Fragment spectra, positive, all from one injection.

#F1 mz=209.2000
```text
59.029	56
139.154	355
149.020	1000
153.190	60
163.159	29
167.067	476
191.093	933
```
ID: Likely siloxane background ion. A better scan would help confirm this. Elutes at 30.1 min.

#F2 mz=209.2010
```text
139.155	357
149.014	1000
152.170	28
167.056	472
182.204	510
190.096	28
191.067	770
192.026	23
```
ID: Likely siloxane background ion. A better scan would help confirm this. Elutes at 29.4 min.

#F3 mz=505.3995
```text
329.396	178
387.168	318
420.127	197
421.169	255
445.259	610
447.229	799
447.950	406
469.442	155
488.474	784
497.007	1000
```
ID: Best ion formula, uncertain: C30H53N2O4+. A better scan would help confirm this. Much of the strong signal is not assigned to this ion. Elutes at 31.8 min.

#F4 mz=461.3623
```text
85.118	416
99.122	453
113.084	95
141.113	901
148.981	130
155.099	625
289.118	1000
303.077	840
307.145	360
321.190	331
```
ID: Best ion formula, uncertain: C29H49O4+. This ion alone may not settle the call. Much of the strong signal is not assigned to this ion. Elutes at 30.0 min.

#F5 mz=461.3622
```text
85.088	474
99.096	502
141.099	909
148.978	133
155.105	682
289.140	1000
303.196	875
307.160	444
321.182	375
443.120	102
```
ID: Best ion formula, uncertain: C29H49O4+. This ion alone may not settle the call. Much of the strong signal is not assigned to this ion. Elutes at 31.6 min.

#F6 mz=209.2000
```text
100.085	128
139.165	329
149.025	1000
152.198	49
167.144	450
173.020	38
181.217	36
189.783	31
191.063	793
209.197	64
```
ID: Likely siloxane background ion. A better scan would help confirm this. Elutes at 30.7 min.

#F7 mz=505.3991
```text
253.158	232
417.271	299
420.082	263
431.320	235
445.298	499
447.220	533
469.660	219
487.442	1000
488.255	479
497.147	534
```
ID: Best ion formula, uncertain: C30H53N2O4+. A better scan would help confirm this. Elutes at 29.8 min.

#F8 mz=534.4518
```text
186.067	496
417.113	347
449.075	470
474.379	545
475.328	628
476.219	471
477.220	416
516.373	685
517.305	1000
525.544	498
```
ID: Best ion formula, uncertain: C33H60NO4+. A better scan would help confirm this. Much of the strong signal is not assigned to this ion. Elutes at 31.0 min.

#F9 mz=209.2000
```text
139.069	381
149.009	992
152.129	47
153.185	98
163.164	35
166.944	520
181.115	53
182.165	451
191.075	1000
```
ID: Best ion formula, uncertain: C13H25N2+. A better scan would help confirm this. Much of the strong signal is not assigned to this ion. Elutes at 31.9 min.

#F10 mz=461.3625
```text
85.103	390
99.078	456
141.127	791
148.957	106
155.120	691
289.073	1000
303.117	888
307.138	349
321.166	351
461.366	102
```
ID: Best ion formula, uncertain: C29H49O4+. This ion alone may not settle the call. Much of the strong signal is not assigned to this ion. Elutes at 31.0 min.

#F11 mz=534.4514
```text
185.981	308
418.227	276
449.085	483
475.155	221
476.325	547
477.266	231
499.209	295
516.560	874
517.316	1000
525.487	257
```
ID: Best ion formula, uncertain: C33H60NO4+. A better scan would help confirm this. Elutes at 30.5 min.

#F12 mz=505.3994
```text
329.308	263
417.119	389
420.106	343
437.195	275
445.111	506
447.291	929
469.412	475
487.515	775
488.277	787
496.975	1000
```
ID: Best ion formula, uncertain: C30H53N2O4+. A better scan would help confirm this. Much of the strong signal is not assigned to this ion. Elutes at 31.6 min.

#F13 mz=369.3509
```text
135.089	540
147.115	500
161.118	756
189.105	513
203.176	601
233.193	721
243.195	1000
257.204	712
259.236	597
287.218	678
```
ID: Best ion formula, uncertain: C27H45+. A better scan would help confirm this. Much of the strong signal is not assigned to this ion. Elutes at 29.1 min.

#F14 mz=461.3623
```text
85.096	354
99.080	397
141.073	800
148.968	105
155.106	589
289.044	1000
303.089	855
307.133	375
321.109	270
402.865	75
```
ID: Best ion formula, uncertain: C29H49O4+. This ion alone may not settle the call. Much of the strong signal is not assigned to this ion. Elutes at 31.4 min.

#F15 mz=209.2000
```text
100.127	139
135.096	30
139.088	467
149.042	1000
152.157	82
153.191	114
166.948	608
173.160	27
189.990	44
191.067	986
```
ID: Likely siloxane background ion. A better scan would help confirm this. Elutes at 30.8 min.

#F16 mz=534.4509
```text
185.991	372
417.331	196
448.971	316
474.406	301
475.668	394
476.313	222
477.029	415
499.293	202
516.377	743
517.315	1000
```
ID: Best ion formula, uncertain: C33H60NO4+. A better scan would help confirm this. Elutes at 29.5 min.

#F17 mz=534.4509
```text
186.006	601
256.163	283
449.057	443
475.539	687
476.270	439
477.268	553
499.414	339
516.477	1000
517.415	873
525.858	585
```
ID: Best ion formula, uncertain: C33H60NO4+. A better scan would help confirm this. Elutes at 29.7 min.

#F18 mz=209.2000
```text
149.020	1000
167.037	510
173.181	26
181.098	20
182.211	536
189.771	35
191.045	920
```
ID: Best ion formula, uncertain: C13H25N2+. A better scan would help confirm this. Much of the strong signal is not assigned to this ion. Elutes at 31.7 min.

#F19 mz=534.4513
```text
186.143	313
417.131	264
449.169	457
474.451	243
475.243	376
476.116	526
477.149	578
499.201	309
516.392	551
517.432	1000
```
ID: Best ion formula, uncertain: C33H60NO4+. A better scan would help confirm this. Elutes at 30.8 min.

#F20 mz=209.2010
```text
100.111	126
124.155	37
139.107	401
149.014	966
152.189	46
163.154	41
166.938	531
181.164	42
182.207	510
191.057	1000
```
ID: Ion formula C13H25N2+; adduct and structure open. A better scan would help confirm this. Much of the strong signal is not assigned to this ion. Elutes at 29.6 min.

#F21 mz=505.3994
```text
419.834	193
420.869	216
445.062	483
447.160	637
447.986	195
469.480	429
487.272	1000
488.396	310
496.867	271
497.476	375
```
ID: Best ion formula, uncertain: C30H53N2O4+. A better scan would help confirm this. Much of the strong signal is not assigned to this ion. Elutes at 30.7 min.

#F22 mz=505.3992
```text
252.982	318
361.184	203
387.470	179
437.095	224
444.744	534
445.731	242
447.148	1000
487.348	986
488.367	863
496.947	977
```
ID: Best ion formula, uncertain: C30H53N2O4+. A better scan would help confirm this. Elutes at 29.1 min.

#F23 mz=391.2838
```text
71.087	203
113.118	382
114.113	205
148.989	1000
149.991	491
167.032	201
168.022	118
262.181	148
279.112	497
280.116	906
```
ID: Best ion formula, uncertain: C24H39O4+. Much of the strong signal is not assigned to this ion. Elutes at 29.5 min.

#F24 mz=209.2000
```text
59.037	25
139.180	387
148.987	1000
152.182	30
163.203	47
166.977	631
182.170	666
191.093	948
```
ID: Best ion formula, uncertain: C13H25N2+. A better scan would help confirm this. Much of the strong signal is not assigned to this ion. Elutes at 30.0 min.

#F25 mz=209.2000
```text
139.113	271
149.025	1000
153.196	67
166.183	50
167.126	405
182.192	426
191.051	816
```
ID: Likely siloxane background ion. A better scan would help confirm this. Elutes at 31.2 min.

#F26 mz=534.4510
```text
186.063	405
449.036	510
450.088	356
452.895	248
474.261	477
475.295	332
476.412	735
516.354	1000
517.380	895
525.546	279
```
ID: Best ion formula, uncertain: C33H60NO4+. A better scan would help confirm this. Elutes at 30.1 min.

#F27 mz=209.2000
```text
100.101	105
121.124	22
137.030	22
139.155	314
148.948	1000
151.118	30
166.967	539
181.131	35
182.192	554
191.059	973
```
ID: Likely siloxane background ion. A better scan would help confirm this. Elutes at 30.3 min.

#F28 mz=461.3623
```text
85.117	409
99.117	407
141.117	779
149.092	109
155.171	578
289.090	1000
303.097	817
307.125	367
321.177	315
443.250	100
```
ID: Best ion formula, uncertain: C29H49O4+. This ion alone may not settle the call. Much of the strong signal is not assigned to this ion. Elutes at 29.6 min.

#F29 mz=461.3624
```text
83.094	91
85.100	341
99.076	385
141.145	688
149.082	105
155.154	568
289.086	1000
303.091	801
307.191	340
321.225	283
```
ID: Best ion formula, uncertain: C29H49O4+. This ion alone may not settle the call. Much of the strong signal is not assigned to this ion. Elutes at 30.5 min.

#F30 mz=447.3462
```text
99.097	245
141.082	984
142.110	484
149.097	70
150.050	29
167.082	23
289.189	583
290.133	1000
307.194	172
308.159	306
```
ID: Best ion formula, uncertain: C28H47O4+. A better scan would help confirm this. Much of the strong signal is not assigned to this ion. Elutes at 29.2 min.

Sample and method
Acquired on: LTQ Velos ETD
Run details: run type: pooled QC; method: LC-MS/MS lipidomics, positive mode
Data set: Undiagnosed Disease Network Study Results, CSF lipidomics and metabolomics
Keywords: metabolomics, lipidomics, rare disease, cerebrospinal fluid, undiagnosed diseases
